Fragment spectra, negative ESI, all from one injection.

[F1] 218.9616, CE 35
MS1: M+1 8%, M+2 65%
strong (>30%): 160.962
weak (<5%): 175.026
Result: The ion is C8H5Cl2O3-. Much of the strong signal is not assigned to this ion. Retention time: 2823 s.

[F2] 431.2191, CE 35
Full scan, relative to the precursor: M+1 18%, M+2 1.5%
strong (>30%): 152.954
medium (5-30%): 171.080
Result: Ion formula probably C21H36O7P-. A better scan would help confirm this. Much of the strong signal is not assigned to this ion. Retention time: 2824 s.

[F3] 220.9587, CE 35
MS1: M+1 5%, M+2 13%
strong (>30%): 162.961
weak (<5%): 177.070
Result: The ion is C8H5Cl2O3-. The selected precursor is its M+2 isotope peak. Retention time: 2824 s.

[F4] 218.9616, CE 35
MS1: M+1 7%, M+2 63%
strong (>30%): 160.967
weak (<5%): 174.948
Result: Ion formula probably C8H5Cl2O3-. Much of the strong signal is not assigned to this ion. Retention time: 2825 s.

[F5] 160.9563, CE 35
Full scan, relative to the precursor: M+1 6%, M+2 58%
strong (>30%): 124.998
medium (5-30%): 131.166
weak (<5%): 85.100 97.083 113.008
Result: Ion formula probably C6H3Cl2O-. A better scan would help confirm this. Much of the strong signal is not assigned to this ion. Retention time: 2825 s.

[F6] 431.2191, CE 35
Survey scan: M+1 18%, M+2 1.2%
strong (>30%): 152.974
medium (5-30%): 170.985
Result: Tentatively the lipid LPA 18:3 (C21H37O7P, [M-H]-). A better scan would help confirm this. Confidence 0.66. Retention time: 2826 s.
Peak formulas, by exact mass: 170.985 = C6H4O4P-

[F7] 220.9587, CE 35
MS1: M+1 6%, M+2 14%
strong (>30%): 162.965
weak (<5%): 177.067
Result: The ion is C8H5Cl2O3-. The selected precursor is its M+2 isotope peak. Retention time: 2826 s.

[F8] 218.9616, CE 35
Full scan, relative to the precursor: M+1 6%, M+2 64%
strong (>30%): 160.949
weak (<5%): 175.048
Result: [M-H]- of C8H6Cl2O3; best candidate, uncertain: 2,4-Dichlorophenoxyacetic acid, O=C(O)COc1ccc(Cl)cc1Cl. Much of the strong signal is not assigned to this ion. Retention time: 2827 s.

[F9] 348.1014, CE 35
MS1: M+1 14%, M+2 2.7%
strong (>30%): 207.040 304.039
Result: Tentatively Ampicillin, CC1(C)SC2C(NC(=O)C(N)c3ccccc3)C(=O)N2C1C(=O)O or a related isomer (C16H19N3O4S, [M-H]-). A better scan would help confirm this. Confidence 0.68. Retention time: 2827 s.
Possible structures for C16H19N3O4S [M-H]- (probability): Ampicillin, CC1(C)SC2C(NC(=O)C(N)c3ccccc3)C(=O)N2C1C(=O)O (0.68) | Penicillin T, CC1(C)SC2C(NC(=O)Cc3ccc(N)cc3)C(=O)N2C1C(=O)O (0.03) | other (0.29)
Peak formulas, by exact mass: 304.039 = C13H10N3O4S- | 207.040 = C9H7N2O4-

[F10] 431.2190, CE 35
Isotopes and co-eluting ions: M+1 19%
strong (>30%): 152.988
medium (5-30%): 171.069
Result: Ion formula probably C21H36O7P-. A better scan would help confirm this. Much of the strong signal is not assigned to this ion. Retention time: 2828 s.

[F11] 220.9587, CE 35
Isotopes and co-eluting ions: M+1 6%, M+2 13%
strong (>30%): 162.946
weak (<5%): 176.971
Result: Ion formula probably C8H5Cl2O3-. The selected precursor is its M+2 isotope peak. Retention time: 2828 s.

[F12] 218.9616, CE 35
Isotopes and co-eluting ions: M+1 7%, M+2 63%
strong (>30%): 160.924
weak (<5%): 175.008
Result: The ion is C8H5Cl2O3-. A better scan would help confirm this. Much of the strong signal is not assigned to this ion. Retention time: 2829 s.

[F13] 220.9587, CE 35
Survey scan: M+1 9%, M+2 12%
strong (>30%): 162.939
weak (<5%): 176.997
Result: Ion formula probably C8H5Cl2O3-. The selected precursor is its M+2 isotope peak. Retention time: 2829 s.

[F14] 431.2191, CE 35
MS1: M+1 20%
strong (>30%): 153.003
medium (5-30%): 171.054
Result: Ion formula probably C21H36O7P-. A better scan would help confirm this. Retention time: 2830 s.

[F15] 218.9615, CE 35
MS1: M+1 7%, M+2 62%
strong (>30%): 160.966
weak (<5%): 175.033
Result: Ion formula probably C8H5Cl2O3-. Much of the strong signal is not assigned to this ion. Retention time: 2830 s.

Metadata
Listed for the study as a whole: Jatropha curcas, blank sample
Acquired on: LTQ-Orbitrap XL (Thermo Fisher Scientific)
Sample: isolate: KDRI2022_SE15_JC0003; tissue: fruit; dev stage: stage 3
Data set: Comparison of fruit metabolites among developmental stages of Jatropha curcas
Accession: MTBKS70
